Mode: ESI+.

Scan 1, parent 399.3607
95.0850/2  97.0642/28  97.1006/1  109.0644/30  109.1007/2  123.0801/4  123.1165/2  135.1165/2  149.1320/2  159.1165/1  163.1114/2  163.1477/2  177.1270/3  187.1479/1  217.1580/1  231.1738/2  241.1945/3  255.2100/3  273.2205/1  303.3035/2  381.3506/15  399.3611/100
[M+H]+ of C28H46O; best candidate, uncertain: campest-4-en-3-one, CC(C)C(C)CCC(C)C1CCC2C3CCC4=CC(=O)CCC4(C)C3CCC12C. Class: Steroids and steroid derivatives. (p = 0.67). Eluted at 1162 s.
Structure candidates for C28H46O [M+H]+, most likely first: 0.67 campest-4-en-3-one, CC(C)C(C)CCC(C)C1CCC2C3CCC4=CC(=O)CCC4(C)C3CCC12C; 0.03 CCC(C)CCCC(C)C1CCC2C3CCC4=CC(=O)CCC4(C)C3CCC12C; 0.30 something else
Peak formulas, by exact mass: 95.0850 C7H11+; 97.0642 C6H9O+; 97.1006 C7H13+; 109.0644 C7H9O+; 109.1007 C8H13+; 123.0801 C8H11O+; 123.1165 C9H15+; 135.1165 C10H15+; 149.1320 C11H17+; 159.1165 C12H15+; 163.1114 C11H15O+; 163.1477 C12H19+; 177.1270 C12H17O+; 187.1479 C14H19+; 217.1580 C15H21O+; 231.1738 C16H23O+; 241.1945 C18H25+; 255.2100 C19H27+; 273.2205 C19H29O+; 303.3035 C22H39+ (loss of C6H8O); 381.3506 C28H45+ (loss of H2O); 399.3611 C28H47O+ (precursor)

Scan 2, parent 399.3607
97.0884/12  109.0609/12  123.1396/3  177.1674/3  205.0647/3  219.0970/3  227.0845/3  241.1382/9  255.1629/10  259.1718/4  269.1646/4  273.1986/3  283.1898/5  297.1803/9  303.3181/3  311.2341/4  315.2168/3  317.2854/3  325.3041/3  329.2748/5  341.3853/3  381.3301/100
Composition C28H47O+; not identified further. A better scan would help confirm this. Some main peaks are unassigned, so the spectrum may be mixed. Eluted at 1162 s.

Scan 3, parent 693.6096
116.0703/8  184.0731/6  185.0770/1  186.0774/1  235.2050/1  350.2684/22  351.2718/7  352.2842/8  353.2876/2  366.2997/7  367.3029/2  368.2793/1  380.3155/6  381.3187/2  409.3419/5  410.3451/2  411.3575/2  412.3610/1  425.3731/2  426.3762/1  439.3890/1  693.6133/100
Low-mass fragments fit 116.0703 C5H10NO2+. Candidate ion formulas, none certain: C42H81N2O5+ (score 0.12, explains 72%). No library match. Eluted at 1164 s.

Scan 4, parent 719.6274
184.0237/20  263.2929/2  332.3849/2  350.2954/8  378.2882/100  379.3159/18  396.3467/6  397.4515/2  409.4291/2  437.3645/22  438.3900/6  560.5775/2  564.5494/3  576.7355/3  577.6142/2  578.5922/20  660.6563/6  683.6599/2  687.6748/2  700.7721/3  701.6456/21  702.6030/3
Tentative composition C44H83N2O5+. Eluted at 1168 s.

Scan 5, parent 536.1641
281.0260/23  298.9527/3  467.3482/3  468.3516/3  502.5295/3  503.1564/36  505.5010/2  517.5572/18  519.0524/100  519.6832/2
Likely siloxane background ion. A better scan would help confirm this. (p = 0.93). Eluted at 1169 s.

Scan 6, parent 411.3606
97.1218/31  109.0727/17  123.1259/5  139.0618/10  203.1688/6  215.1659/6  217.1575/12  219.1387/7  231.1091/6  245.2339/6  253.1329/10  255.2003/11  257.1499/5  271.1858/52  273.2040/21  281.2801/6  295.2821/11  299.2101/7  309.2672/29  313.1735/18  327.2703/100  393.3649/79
Composition C29H47O+; not identified further. A better scan would help confirm this. Some main peaks are unassigned, so the spectrum may be mixed. Eluted at 1170 s.

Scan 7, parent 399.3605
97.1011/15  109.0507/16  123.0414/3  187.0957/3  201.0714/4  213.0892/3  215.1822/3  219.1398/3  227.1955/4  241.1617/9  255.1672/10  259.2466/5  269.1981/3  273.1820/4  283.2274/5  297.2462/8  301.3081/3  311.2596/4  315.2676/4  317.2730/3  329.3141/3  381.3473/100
Tentative composition C28H47O+. Eluted at 1172 s.

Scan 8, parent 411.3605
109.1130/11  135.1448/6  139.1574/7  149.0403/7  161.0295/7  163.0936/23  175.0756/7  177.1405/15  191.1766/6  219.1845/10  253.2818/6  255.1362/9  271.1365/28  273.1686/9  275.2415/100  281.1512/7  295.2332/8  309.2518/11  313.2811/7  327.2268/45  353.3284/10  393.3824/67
Tentative composition C29H47O+. A better scan would help confirm this. Some main peaks are unassigned, so the spectrum may be mixed. Eluted at 1179 s.

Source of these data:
Source given for the study: soil microbial community
Acquired on: LTQ Orbitrap Velos Pro
Time: 20 min after wet-up
Method: LC-MS/MS positive mode, reversed-phase lipidomics
Treatment: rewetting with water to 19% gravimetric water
Material: arid grassland soil
Data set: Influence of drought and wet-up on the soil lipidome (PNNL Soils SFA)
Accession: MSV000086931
